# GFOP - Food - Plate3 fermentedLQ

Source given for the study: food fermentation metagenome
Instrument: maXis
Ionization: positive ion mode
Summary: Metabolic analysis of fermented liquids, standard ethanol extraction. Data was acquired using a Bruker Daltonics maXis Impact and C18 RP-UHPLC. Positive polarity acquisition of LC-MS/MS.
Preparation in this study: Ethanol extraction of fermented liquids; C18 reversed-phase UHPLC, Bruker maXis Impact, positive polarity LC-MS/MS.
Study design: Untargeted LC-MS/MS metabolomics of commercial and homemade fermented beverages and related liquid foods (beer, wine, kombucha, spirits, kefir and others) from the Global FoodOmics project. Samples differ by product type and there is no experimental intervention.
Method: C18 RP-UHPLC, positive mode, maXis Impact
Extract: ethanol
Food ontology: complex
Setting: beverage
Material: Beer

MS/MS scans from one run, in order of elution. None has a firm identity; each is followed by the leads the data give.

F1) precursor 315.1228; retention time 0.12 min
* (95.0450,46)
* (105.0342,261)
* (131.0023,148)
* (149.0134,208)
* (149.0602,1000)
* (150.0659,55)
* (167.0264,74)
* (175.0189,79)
[M+H]+ of C18H18O5; best candidate, uncertain: Diethylene glycol dibenzoate, O=C(OCCOCCOC(=O)c1ccccc1)c1ccccc1. (p = 0.69).
Possible structures for C18H18O5 [M+H]+ (probability): Diethylene glycol dibenzoate, O=C(OCCOCCOC(=O)c1ccccc1)c1ccccc1 (69%) | something else (31%)
Peak formulas, by exact mass: 105.0342: C7H5O+ | 149.0602: C9H9O2+

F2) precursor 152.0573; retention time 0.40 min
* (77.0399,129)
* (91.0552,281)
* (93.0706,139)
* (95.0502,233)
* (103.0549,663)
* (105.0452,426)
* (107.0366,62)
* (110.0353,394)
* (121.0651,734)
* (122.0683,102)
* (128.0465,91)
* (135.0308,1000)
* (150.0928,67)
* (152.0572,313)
The ion is C5H6N5O+. Much of the strong signal is not assigned to this ion.

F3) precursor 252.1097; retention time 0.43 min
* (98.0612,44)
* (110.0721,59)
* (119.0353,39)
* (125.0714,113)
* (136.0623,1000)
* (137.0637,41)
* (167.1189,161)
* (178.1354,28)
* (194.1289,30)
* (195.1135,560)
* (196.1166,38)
[M+H]+ of C10H13N5O3; a weak lead is Deoxyadenosine, Nc1ncnc2c1ncn2C1CC(O)C(CO)O1 or something close to it. (p = 0.67).
Possible structures for C10H13N5O3 [M+H]+ (probability): Deoxyadenosine, Nc1ncnc2c1ncn2C1CC(O)C(CO)O1 (41%) | 5'-deoxyadenosine, CC1OC(n2cnc3c(N)ncnc32)C(O)C1O (6%) | cordycepin, Nc1ncnc2c1ncn2C1OC(CO)CC1O (5%) | something else (48%)
Peak formulas, by exact mass: 98.0612: C5H8NO+ | 110.0721: C5H8N3+ | 125.0714: C6H9N2O+ | 136.0623: C5H6N5+

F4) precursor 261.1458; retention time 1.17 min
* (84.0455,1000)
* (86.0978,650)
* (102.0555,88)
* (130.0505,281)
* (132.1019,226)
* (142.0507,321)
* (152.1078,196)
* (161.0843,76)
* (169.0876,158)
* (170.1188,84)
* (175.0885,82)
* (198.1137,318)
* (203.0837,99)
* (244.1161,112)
Likely gamma-Glutamylleucine, CC(C)CC(NC(=O)CCC(N)C(=O)O)C(=O)O or a close isomer (C11H20N2O5, [M+H]+). Class: Carboxylic acids and derivatives. (p = 0.88).
Possible structures for C11H20N2O5 [M+H]+ (probability): gamma-Glutamylleucine, CC(C)CC(NC(=O)CCC(N)C(=O)O)C(=O)O (46%) | gamma-Glu-Ile, CCC(C)C(NC(=O)CCC(N)C(=O)O)C(=O)O (5%) | CC(C)CC(NC(CCC(N)=O)C(=O)O)C(=O)O (4%) | Glu-Leu, CC(C)CC(NC(=O)C(N)CCC(=O)O)C(=O)O (3%) | something else (42%)
Peak formulas, by exact mass: 84.0455: C4H6NO+ | 86.0978: C5H12N+ | 102.0555: C4H8NO2+ | 130.0505: C5H8NO3+ | 132.1019: C6H14NO2+ | 142.0507: C6H8NO3+ | 152.1078: C9H14NO+ | 169.0876: C9H13O3+ (loss of C2H8N2O2) | 170.1188: C9H16NO2+ (loss of C2H5NO3) | 175.0885: C10H11N2O+ (loss of CH10O4) | 198.1137: C10H16NO3+ (loss of CH5NO2)

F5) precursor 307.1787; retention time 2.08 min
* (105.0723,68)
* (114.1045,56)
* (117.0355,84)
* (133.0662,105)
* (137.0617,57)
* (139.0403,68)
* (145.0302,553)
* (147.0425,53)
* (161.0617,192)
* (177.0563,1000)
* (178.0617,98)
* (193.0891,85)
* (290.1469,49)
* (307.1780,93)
Likely Feruloyl agmatine, COc1cc(C=CC(=O)NCCCCNC(=N)N)ccc1O or a close isomer (C15H22N4O3, [M+H]+). Class: Cinnamic acids and derivatives. (p = 0.90).
Possible structures for C15H22N4O3 [M+H]+ (probability): Feruloyl agmatine, COc1cc(C=CC(=O)NCCCCNC(=N)N)ccc1O (41%) | something else (59%)
Peak formulas, by exact mass: 117.0355: C8H5O+ | 133.0662: C9H9O+ | 137.0617: C8H9O2+ | 139.0403: C7H7O3+ | 145.0302: C9H5O2+ | 161.0617: C10H9O2+ | 177.0563: C10H9O3+ | 307.1780: C15H23N4O3+ precursor

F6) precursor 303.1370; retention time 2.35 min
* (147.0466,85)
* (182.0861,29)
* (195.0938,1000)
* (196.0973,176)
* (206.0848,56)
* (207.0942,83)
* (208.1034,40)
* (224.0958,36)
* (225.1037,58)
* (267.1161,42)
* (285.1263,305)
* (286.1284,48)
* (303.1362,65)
[M+H]+ of C16H18N2O4; best candidate, uncertain: Aspergillspin B, OCC(O)C(O)CC(O)c1nccc2c1[nH]c1ccccc12. Class: Harmala alkaloids. (p = 0.63).
Possible structures for C16H18N2O4 [M+H]+ (probability): Aspergillspin B, OCC(O)C(O)CC(O)c1nccc2c1[nH]c1ccccc12 (63%) | something else (37%)
Peak formulas, by exact mass: 147.0466: C9H7O2+ | 195.0938: C13H11N2+ | 207.0942: C14H11N2+ (loss of C2H8O4) | 225.1037: C14H13N2O+ (loss of C2H6O3) | 267.1161: C16H15N2O2+ (loss of 2 H2O) | 285.1263: C16H17N2O3+ (loss of H2O) | 303.1362: C16H19N2O4+ precursor

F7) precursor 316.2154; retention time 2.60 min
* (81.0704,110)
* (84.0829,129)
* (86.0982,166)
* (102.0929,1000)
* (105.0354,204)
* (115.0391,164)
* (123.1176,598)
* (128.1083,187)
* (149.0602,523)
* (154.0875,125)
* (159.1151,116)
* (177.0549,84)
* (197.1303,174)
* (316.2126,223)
Likely formula C16H29NO5 ([M+H]+, ion C16H30NO5+). Class: Fatty Acyls. (p = 0.85).
Possible structures for C16H29NO5 [M+H]+ (probability): COC(=O)CCC(=O)OCCN1C(C)(C)CC(O)CC1(C)C (21%) | COC(=O)CCC(=O)OC1CC(C)(C)N(CCO)C(C)(C)C1 (in silico) (6%) | something else (73%)
Peak formulas, by exact mass: 81.0704: C6H9+ | 84.0829: C5H10N+ | 86.0982: C5H12N+ | 102.0929: C5H12NO+ | 105.0354: C7H5O+ | 115.0391: C5H7O3+ | 123.1176: C9H15+ | 128.1083: C7H14NO+ | 149.0602: C9H9O2+ | 154.0875: C8H12NO2+ | 316.2126: C16H30NO5+ precursor

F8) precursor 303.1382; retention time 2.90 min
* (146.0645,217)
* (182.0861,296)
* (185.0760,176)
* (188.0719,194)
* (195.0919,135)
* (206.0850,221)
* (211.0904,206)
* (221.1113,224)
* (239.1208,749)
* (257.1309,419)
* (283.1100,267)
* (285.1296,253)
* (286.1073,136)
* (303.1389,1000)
Losses from the precursor: H2O to 285.1296, CH2O2 to 257.1309, CH2O2 + H2O to 239.1208.

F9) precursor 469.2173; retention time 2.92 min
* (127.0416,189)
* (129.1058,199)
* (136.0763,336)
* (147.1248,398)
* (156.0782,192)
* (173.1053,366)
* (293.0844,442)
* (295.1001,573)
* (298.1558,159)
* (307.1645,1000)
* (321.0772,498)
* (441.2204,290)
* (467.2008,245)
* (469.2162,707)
Losses from the precursor: CO to 441.2204, C6H10O5 to 307.1645. By mass alone: 147.1248 C5H15N4O+.

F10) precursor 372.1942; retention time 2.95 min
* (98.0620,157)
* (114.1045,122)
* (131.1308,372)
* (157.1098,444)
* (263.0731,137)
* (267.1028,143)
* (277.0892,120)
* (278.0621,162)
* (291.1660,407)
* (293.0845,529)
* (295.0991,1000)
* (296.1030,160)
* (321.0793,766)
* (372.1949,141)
By mass alone: 131.1308 C5H15N4+, 98.0620 C5H8NO+.

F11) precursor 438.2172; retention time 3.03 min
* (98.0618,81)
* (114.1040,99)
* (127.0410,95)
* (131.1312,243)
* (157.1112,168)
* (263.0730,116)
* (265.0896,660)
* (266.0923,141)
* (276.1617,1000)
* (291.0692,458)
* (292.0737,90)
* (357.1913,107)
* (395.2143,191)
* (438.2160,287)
Losses from the precursor: HNCO to 395.2143, C6H10O5 to 276.1617. By mass alone: 131.1312 C5H15N4+, 98.0618 C5H8NO+. Formula candidates: C23H28N5O4+ 0.20.

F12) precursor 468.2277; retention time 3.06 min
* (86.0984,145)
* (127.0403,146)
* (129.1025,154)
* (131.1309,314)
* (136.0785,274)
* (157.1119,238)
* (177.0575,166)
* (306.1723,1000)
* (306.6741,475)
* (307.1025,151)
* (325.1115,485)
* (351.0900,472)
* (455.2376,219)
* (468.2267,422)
Losses from the precursor: C6H10O5 to 306.1723. By mass alone: 131.1309 C5H15N4+, 86.0984 C5H12N+.

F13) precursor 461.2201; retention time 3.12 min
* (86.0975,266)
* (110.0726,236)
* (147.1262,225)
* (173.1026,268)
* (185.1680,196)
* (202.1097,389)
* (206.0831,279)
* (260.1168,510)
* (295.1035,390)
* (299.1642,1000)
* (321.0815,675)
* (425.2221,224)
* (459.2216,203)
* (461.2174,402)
Losses from the precursor: C6H10O5 to 299.1642. By mass alone: 147.1262 C5H15N4O+, 86.0975 C5H12N+.

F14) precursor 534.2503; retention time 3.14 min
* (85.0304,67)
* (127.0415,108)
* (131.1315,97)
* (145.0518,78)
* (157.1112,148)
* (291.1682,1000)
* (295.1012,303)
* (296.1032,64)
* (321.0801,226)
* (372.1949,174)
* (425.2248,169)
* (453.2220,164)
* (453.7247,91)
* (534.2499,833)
Losses from the precursor: C6H10O5 to 372.1949. By mass alone: 131.1315 C5H15N4+, 85.0304 C4H5O2+. Formula candidates: C31H36NO7+ 0.10.

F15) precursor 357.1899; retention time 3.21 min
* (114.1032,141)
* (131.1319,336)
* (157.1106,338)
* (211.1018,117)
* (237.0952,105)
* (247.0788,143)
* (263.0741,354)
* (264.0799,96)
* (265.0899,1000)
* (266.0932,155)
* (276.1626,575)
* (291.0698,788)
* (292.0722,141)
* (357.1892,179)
No annotation.
